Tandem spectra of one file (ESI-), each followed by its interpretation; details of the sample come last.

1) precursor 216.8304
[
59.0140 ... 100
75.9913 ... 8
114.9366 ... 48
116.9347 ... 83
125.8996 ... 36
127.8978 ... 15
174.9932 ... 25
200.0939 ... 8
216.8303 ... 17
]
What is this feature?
Likely inorganic or metal-containing ion. Estimated probability 0.80. The spectrum may be mixed. Observed at 938 s. Collision energy 77.

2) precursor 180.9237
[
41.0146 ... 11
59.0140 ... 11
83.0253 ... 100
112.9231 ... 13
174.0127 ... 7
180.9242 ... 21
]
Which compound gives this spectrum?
Unknown. Observed at 956 s. Collision energy 77.

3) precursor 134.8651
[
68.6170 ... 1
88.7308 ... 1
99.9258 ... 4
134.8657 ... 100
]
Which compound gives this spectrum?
Likely inorganic or metal-containing ion. This scan alone may not settle the call. Estimated probability 0.78. Observed at 951 s. Collision energy 77.

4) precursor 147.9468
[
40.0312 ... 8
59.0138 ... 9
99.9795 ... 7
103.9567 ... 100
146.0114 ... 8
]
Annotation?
Precursor loses CO2 to 103.9567. Observed at 962 s. Collision energy 77.

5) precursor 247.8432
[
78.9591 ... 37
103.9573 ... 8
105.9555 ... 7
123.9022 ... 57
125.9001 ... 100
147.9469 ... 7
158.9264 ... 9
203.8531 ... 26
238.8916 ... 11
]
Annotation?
Likely inorganic or metal-containing ion. Estimated probability 0.80. Observed at 943 s. Collision energy 77.

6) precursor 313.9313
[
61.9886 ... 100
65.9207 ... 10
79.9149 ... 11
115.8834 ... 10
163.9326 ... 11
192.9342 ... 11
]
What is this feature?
Likely inorganic or metal-containing ion. Estimated probability 0.65. Observed at 960 s. Collision energy 77.

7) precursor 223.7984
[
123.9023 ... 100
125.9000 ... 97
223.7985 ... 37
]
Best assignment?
Likely inorganic or metal-containing ion. This scan alone may not settle the call. Estimated probability 0.78. Observed at 959 s. Collision energy 77.

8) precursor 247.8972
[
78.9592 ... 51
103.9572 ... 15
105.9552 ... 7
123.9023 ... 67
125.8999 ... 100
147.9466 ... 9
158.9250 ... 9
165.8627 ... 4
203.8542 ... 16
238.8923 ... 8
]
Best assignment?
Likely inorganic or metal-containing ion. Estimated probability 0.80. The spectrum may be mixed. Observed at 957 s. Collision energy 77.

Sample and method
Acquired on: Thermo Orbitrap Exploris 240
Run type: blank
This injection: material: Bacterial cells
Dataset: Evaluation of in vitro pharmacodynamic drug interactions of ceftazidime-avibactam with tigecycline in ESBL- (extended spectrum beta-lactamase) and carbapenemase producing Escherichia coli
